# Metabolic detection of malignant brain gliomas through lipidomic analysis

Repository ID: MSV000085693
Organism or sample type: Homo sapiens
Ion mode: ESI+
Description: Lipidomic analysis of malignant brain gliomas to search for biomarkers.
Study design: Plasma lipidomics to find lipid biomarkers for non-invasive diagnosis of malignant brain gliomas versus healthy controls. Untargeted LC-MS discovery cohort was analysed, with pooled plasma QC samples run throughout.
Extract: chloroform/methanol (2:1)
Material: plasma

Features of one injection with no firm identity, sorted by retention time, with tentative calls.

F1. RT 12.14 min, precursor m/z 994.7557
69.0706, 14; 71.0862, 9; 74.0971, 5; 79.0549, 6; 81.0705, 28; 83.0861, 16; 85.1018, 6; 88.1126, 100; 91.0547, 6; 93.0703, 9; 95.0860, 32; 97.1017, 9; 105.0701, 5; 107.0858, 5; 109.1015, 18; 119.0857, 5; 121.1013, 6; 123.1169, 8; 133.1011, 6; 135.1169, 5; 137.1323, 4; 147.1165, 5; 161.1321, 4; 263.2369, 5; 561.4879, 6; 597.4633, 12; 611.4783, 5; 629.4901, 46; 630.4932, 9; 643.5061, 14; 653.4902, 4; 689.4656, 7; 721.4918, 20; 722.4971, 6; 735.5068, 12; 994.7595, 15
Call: By mass alone: 135.1169 C10H15+, 133.1011 C10H13+, 123.1169 C9H15+, 121.1013 C9H13+, 119.0857 C9H11+, 109.1015 C8H13+, 107.0858 C8H11+, 97.1017 C7H13+, 95.0860 C7H11+, 93.0703 C7H9+, 91.0547 C7H7+, 88.1126 C5H14N+, 85.1018 C6H13+, 83.0861 C6H11+, 81.0705 C6H9+, 79.0549 C6H7+, 71.0862 C5H11+, 69.0706 C5H9+.

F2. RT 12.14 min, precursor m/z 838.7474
59.0611, 100; 67.0549, 35 = C5H7+; 69.0706, 32 = C5H9+; 71.0862, 44 = C5H11+; 79.0547, 8 = C6H7+; 81.0705, 56 = C6H9+; 83.0861, 27 = C6H11+; 85.1017, 24 = C6H13+; 91.0546, 7 = C7H7+; 93.0704, 12 = C7H9+; 95.0860, 59 = C7H11+; 97.1016, 20 = C7H13+; 105.0702, 9 = C8H9+; 107.0859, 10 = C8H11+; 109.1015, 34 = C8H13+; 111.1171, 11 = C8H15+; 119.0858, 7 = C9H11+; 121.1015, 10 = C9H13+; 123.1170, 15 = C9H15+; 133.1013, 11 = C10H13+; 147.1168, 8 = C11H15+; 159.1166, 11 = C12H15+; 367.3355, 24 = C27H43+; 368.3386, 10; 385.3451, 8 = C27H45O+; 399.3613, 11 = C28H47O+; 400.3656, 8; 439.3410, 7 = C26H47O5+; 523.4720, 56 = C33H63O4+; 524.4762, 14; 547.4719, 24; 551.5046, 9 = C35H67O4+; 565.4825, 38 = C35H65O5+; 566.4852, 10; 575.5031, 13; 593.5130, 20 = C37H69O5+
Call: Likely formula C51H96O7 ([M+NH4]+, ion C51H100NO7+). (p = 0.81)

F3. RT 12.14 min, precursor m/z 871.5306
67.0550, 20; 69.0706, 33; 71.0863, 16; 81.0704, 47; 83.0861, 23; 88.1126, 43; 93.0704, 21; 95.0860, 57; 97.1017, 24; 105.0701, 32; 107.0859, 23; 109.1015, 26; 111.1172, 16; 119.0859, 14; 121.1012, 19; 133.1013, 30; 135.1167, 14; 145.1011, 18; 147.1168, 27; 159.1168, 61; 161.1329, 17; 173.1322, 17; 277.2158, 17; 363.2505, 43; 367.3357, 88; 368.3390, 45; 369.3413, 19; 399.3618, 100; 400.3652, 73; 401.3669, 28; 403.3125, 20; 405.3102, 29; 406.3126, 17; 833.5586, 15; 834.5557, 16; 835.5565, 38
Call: Precursor loses HCl to 835.5565. By mass alone: 161.1329 C12H17+, 159.1168 C12H15+, 147.1168 C11H15+, 145.1011 C11H13+, 135.1167 C10H15+, 133.1013 C10H13+, 121.1012 C9H13+, 119.0859 C9H11+, 111.1172 C8H15+, 109.1015 C8H13+, 107.0859 C8H11+, 105.0701 C8H9+, 97.1017 C7H13+, 95.0860 C7H11+, 93.0704 C7H9+, 88.1126 C5H14N+, 83.0861 C6H11+, 81.0704 C6H9+, 71.0863 C5H11+, 69.0706 C5H9+, 67.0550 C5H7+.

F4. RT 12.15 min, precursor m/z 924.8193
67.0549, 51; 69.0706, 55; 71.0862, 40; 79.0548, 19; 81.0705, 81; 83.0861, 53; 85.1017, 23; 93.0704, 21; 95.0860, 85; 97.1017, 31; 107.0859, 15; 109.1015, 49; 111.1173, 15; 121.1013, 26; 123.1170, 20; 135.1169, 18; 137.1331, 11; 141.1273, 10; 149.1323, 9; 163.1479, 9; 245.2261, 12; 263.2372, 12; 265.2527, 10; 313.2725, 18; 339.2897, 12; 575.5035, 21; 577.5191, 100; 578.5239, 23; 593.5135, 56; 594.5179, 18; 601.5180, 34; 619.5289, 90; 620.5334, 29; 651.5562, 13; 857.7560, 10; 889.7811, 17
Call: By mass alone: 163.1479 C12H19+, 149.1323 C11H17+, 137.1331 C10H17+, 135.1169 C10H15+, 123.1170 C9H15+, 121.1013 C9H13+, 111.1173 C8H15+, 109.1015 C8H13+, 107.0859 C8H11+, 97.1017 C7H13+, 95.0860 C7H11+, 93.0704 C7H9+, 85.1017 C6H13+, 83.0861 C6H11+, 81.0705 C6H9+, 79.0548 C6H7+, 71.0862 C5H11+, 69.0706 C5H9+, 67.0549 C5H7+.

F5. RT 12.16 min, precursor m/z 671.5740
57.0707, 8 = C4H9+; 59.0612, 27; 67.0549, 14 = C5H7+; 69.0706, 16 = C5H9+; 71.0864, 9 = C5H11+; 79.0550, 9 = C6H7+; 81.0705, 40 = C6H9+; 83.0862, 13 = C6H11+; 91.0548, 10 = C7H7+; 93.0704, 19 = C7H9+; 95.0860, 47 = C7H11+; 97.1017, 10 = C7H13+; 105.0704, 19 = C8H9+; 107.0859, 19 = C8H11+; 109.1015, 32 = C8H13+; 111.1173, 7 = C8H15+; 119.0858, 16 = C9H11+; 121.1013, 16 = C9H13+; 123.1170, 14 = C9H15+; 133.1014, 15 = C10H13+; 135.1169, 30 = C10H15+; 145.1012, 7 = C11H13+; 147.1168, 47 = C11H15+; 149.1325, 15 = C11H17+; 159.1165, 8 = C12H15+; 161.1324, 35 = C12H17+; 175.1480, 15 = C13H19+; 187.1485, 7 = C14H19+; 189.1636, 9 = C14H21+; 203.1796, 9 = C15H23+; 215.1789, 9 = C16H23+; 243.2106, 9 = C18H27+; 303.2312, 12 = C20H31O2+; 369.3514, 100 = C27H45+; 370.3542, 18; 671.5803, 28 = C47H75O2+ (precursor)
Call: Tentative composition C47H75O2+. Another ion of the same compound would help confirm this. (p = 0.63)

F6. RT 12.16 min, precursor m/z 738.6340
57.0707, 10 = C4H9+; 59.0611, 6; 67.0549, 8 = C5H7+; 69.0706, 12 = C5H9+; 71.0863, 8 = C5H11+; 74.0971, 43; 81.0705, 20 = C6H9+; 83.0862, 11 = C6H11+; 93.0705, 8 = C7H9+; 95.0860, 22 = C7H11+; 97.1016, 8 = C7H13+; 105.0704, 15 = C8H9+; 107.0858, 9 = C8H11+; 109.1017, 14 = C8H13+; 111.1174, 6 = C8H15+; 119.0856, 6 = C9H11+; 121.1015, 7 = C9H13+; 131.0856, 7 = C10H11+; 133.1011, 10 = C10H13+; 135.1168, 9 = C10H15+; 145.1012, 10 = C11H13+; 147.1170, 10 = C11H15+; 159.1169, 34 = C12H15+; 161.1326, 11 = C12H17+; 173.1325, 12 = C13H17+; 201.1638, 7 = C15H21+; 213.1639, 11 = C16H21+; 255.2107, 5 = C19H27+; 367.3358, 100 = C27H43+; 368.3392, 20; 385.3459, 31 = C27H45O+; 399.3622, 44 = C28H47O+; 400.3637, 9; 417.3727, 21 = C28H49O2+; 439.3769, 10 = C27H51O4+; 465.3941, 8 = C29H53O4+
Call: Tentative composition C48H84NO4+. A better scan would help confirm this. (p = 0.66)

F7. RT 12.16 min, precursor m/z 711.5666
74.0971, 4; 81.0705, 4 = C6H9+; 95.0862, 5 = C7H11+; 109.1016, 3 = C8H13+; 147.1169, 6 = C11H15+; 161.1326, 4 = C12H17+; 343.2242, 66 = C20H32NaO3+; 344.2267, 7; 369.3517, 9; 370.3545, 4; 711.5673, 100 = C47H76NaO3+ (precursor)
Call: A weak lead: CE 20:4;O, C47H76O3, [M+Na]+. (p = 0.51)

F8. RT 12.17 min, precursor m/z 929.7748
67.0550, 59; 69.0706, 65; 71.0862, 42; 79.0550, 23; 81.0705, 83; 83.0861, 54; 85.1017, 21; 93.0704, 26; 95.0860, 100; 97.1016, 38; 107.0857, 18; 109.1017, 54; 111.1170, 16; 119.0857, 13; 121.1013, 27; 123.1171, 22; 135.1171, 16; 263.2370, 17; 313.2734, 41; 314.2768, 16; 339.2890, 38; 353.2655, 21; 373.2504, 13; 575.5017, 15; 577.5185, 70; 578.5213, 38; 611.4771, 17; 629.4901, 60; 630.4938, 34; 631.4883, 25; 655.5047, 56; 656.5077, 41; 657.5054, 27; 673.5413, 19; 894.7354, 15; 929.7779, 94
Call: By mass alone: 135.1171 C10H15+, 123.1171 C9H15+, 121.1013 C9H13+, 119.0857 C9H11+, 111.1170 C8H15+, 109.1017 C8H13+, 107.0857 C8H11+, 97.1016 C7H13+, 95.0860 C7H11+, 93.0704 C7H9+, 85.1017 C6H13+, 83.0861 C6H11+, 81.0705 C6H9+, 79.0550 C6H7+, 71.0862 C5H11+, 69.0706 C5H9+, 67.0550 C5H7+.

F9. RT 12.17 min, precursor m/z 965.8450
67.0550, 53 = C5H7+; 69.0706, 32 = C5H9+; 71.0865, 10 = C5H11+; 79.0548, 33 = C6H7+; 81.0706, 100 = C6H9+; 83.0862, 28 = C6H11+; 85.0652, 7 = C5H9O+; 91.0548, 25 = C7H7+; 93.0704, 57 = C7H9+; 95.0859, 70 = C7H11+; 97.1017, 25 = C7H13+; 105.0703, 26 = C8H9+; 107.0861, 12 = C8H11+; 109.1016, 34 = C8H13+; 117.0702, 6 = C9H9+; 119.0860, 28 = C9H11+; 121.1014, 14 = C9H13+; 123.1171, 23 = C9H15+; 131.0860, 7 = C10H11+; 133.1014, 23 = C10H13+; 135.1169, 23 = C10H15+; 145.1009, 7 = C11H13+; 147.1172, 10 = C11H15+; 161.1327, 10 = C12H17+; 163.1492, 8 = C12H19+; 171.1163, 6 = C13H15+; 399.3622, 8 = C28H47O+; 597.4853, 8 = C34H65N2O6+; 601.5155, 24 = C34H69N2O6+; 602.5227, 10; 604.5393, 9; 693.4456, 9; 852.7312, 7 = C51H98NO8+; 879.7413, 13 = C52H99N2O8+ (C6H14 lost); 880.7520, 13 = C52H100N2O8+•; 959.1432, 6
Call: Tentative composition C58H113N2O8+. Another ion of the same compound would help confirm this. (p = 0.70)

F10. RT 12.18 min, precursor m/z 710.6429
57.0707, 4 = C4H9+; 67.0550, 5 = C5H7+; 81.0706, 12 = C6H9+; 83.0862, 5 = C6H11+; 95.0860, 18 = C7H11+; 97.1012, 5 = C7H13+; 105.0702, 4 = C8H9+; 109.1017, 11 = C8H13+; 119.0861, 5 = C9H11+; 123.1172, 5 = C9H15+; 133.1016, 6 = C10H13+; 135.1172, 12 = C10H15+; 147.1171, 24 = C11H15+; 149.1328, 5 = C11H17+; 161.1325, 12 = C12H17+; 175.1484, 7 = C13H19+; 343.2241, 68; 367.3347, 5 = C27H43+; 369.3517, 100 = C27H45+; 370.3546, 33; 371.3578, 18; 372.3606, 4; 710.6434, 43 = C47H84NO3+ (precursor)
Call: A weak lead: CE 20:2;O, C47H80O3, [M+NH4]+. (p = 0.77)

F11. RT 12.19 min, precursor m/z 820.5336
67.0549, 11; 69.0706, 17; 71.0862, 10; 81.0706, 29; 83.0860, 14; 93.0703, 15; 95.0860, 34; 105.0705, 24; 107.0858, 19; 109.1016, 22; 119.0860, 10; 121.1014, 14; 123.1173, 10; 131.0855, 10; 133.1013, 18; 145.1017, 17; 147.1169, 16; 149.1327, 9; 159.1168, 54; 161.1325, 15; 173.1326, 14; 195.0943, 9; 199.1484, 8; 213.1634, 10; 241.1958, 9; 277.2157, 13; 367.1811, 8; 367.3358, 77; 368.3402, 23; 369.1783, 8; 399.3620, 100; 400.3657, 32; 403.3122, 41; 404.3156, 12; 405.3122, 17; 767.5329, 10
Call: By mass alone: 173.1326 C13H17+, 161.1325 C12H17+, 159.1168 C12H15+, 149.1327 C11H17+, 147.1169 C11H15+, 145.1017 C11H13+, 133.1013 C10H13+, 131.0855 C10H11+, 123.1173 C9H15+, 121.1014 C9H13+, 119.0860 C9H11+, 109.1016 C8H13+, 107.0858 C8H11+, 105.0705 C8H9+, 95.0860 C7H11+, 93.0703 C7H9+, 83.0860 C6H11+, 81.0706 C6H9+, 71.0862 C5H11+, 69.0706 C5H9+, 67.0549 C5H7+.

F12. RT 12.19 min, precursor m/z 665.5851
57.0707, 4 = C4H9+; 67.0550, 9 = C5H7+; 69.0706, 7 = C5H9+; 71.0862, 11 = C5H11+; 79.0548, 5 = C6H7+; 81.0705, 40 = C6H9+; 83.0861, 11 = C6H11+; 93.0703, 8 = C7H9+; 95.0860, 27 = C7H11+; 97.1017, 8 = C7H13+; 105.0701, 11 = C8H9+; 107.0860, 12 = C8H11+; 109.1015, 23 = C8H13+; 111.1171, 5 = C8H15+; 119.0858, 9 = C9H11+; 121.1014, 11 = C9H13+; 123.1170, 11 = C9H15+; 133.1012, 10 = C10H13+; 135.1169, 20 = C10H15+; 147.1168, 34 = C11H15+; 149.1324, 11 = C11H17+; 159.1168, 5 = C12H15+; 161.1325, 24 = C12H17+; 163.1479, 5 = C12H19+; 175.1481, 12 = C13H19+; 189.1637, 6 = C14H21+; 201.1639, 5 = C15H21+; 203.1791, 5 = C15H23+; 215.1795, 7 = C16H23+; 243.2106, 8 = C18H27+; 259.2419, 5 = C19H31+; 279.2316, 12 = C18H31O2+; 287.2731, 4 = C21H35+; 297.2422, 7 = C18H33O3+; 369.3515, 100 = C27H45+; 370.3544, 16
Call: Likely formula C45H76O3 ([M+H]+, ion C45H77O3+). Likely class: Steroids and steroid derivatives. (p = 0.93)

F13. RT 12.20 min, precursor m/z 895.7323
67.0550, 9 = C5H7+; 69.0706, 4 = C5H9+; 71.0861, 5 = C5H11+; 79.0550, 2 = C6H7+; 81.0705, 11 = C6H9+; 83.0862, 4 = C6H11+; 85.1020, 2 = C6H13+; 93.0704, 4 = C7H9+; 95.0860, 10 = C7H11+; 97.1017, 2 = C7H13+; 105.0704, 2 = C8H9+; 107.0861, 2 = C8H11+; 109.1014, 5 = C8H13+; 119.0859, 1 = C9H11+; 121.1015, 2 = C9H13+; 123.1174, 2 = C9H15+; 133.1017, 2 = C10H13+; 159.1173, 3 = C12H15+; 173.1326, 1 = C13H17+; 319.2267, 4; 321.2394, 13 = C18H34NaO3+; 322.2447, 1; 367.3362, 4; 368.3391, 1; 399.3615, 14; 400.3665, 4; 575.4998, 2 = C35H68NaO4+; 577.5151, 1 = C35H70NaO4+; 597.4902, 1; 613.4799, 3 = C37H66NaO5+; 615.4980, 6; 616.5048, 2; 639.4957, 13 = C39H68NaO5+; 640.5001, 3; 858.6337, 3; 895.7351, 100 = C55H100NaO7+ (precursor)
Call: Tentative composition C55H100NaO7+.

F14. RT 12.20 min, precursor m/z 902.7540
67.0549, 39 = C5H7+; 69.0706, 36 = C5H9+; 71.0862, 41 = C5H11+; 79.0548, 13 = C6H7+; 81.0705, 58 = C6H9+; 83.0861, 34 = C6H11+; 85.1017, 28 = C6H13+; 91.0548, 9 = C7H7+; 93.0703, 14 = C7H9+; 95.0860, 78 = C7H11+; 97.1017, 24 = C7H13+; 105.0702, 8 = C8H9+; 107.0859, 12 = C8H11+; 109.1015, 38 = C8H13+; 111.1168, 9 = C8H15+; 121.1014, 12 = C9H13+; 123.1169, 17 = C9H15+; 133.1012, 11 = C10H13+; 135.1168, 10 = C10H15+; 147.1170, 8 = C11H15+; 239.2357, 8; 263.2365, 10 = C18H31O+; 313.2733, 56 = C19H37O3+; 337.2726, 8 = C21H37O3+; 367.3357, 8 = C27H43+; 373.2494, 9; 399.3610, 11 = C28H47O+; 551.5032, 64 = C35H67O4+; 552.5054, 14; 575.5029, 19 = C37H67O4+; 589.5190, 9 = C38H69O4+; 611.4794, 28; 615.4983, 11 = C39H67O5+; 629.4898, 100; 630.4940, 24; 867.7206, 16 = C59H95O4+ (H2O + NH3 lost)
Call: Tentative composition C59H100NO5+. Another ion of the same compound would help confirm this. (p = 0.80)

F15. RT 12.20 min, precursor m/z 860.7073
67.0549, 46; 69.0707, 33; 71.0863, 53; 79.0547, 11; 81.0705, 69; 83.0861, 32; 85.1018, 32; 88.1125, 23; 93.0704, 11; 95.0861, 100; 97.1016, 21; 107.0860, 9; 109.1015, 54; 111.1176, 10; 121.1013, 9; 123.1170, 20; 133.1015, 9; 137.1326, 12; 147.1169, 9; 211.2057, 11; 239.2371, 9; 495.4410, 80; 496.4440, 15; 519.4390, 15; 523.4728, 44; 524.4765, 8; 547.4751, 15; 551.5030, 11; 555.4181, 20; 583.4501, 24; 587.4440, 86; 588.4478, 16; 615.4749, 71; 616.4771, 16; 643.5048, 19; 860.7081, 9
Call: By mass alone: 147.1169 C11H15+, 137.1326 C10H17+, 133.1015 C10H13+, 123.1170 C9H15+, 121.1013 C9H13+, 111.1176 C8H15+, 109.1015 C8H13+, 107.0860 C8H11+, 97.1016 C7H13+, 95.0861 C7H11+, 93.0704 C7H9+, 88.1125 C5H14N+, 85.1018 C6H13+, 83.0861 C6H11+, 81.0705 C6H9+, 79.0547 C6H7+, 71.0863 C5H11+, 69.0707 C5H9+, 67.0549 C5H7+.

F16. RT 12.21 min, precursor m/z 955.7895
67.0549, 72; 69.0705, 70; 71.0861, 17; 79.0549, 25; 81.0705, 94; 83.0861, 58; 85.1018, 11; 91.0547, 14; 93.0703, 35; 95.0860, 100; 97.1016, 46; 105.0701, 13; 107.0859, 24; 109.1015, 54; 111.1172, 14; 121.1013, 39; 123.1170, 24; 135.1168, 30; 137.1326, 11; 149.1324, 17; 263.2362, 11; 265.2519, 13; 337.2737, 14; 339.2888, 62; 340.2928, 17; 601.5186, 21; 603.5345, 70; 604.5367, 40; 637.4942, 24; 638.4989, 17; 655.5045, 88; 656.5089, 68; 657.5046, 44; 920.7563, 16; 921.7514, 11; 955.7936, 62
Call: Precursor loses H2O + NH3 to 920.7563. By mass alone: 149.1324 C11H17+, 137.1326 C10H17+, 135.1168 C10H15+, 123.1170 C9H15+, 121.1013 C9H13+, 111.1172 C8H15+, 109.1015 C8H13+, 107.0859 C8H11+, 105.0701 C8H9+, 97.1016 C7H13+, 95.0860 C7H11+, 93.0703 C7H9+, 91.0547 C7H7+, 85.1018 C6H13+, 83.0861 C6H11+, 81.0705 C6H9+, 79.0549 C6H7+, 71.0861 C5H11+, 69.0705 C5H9+, 67.0549 C5H7+.
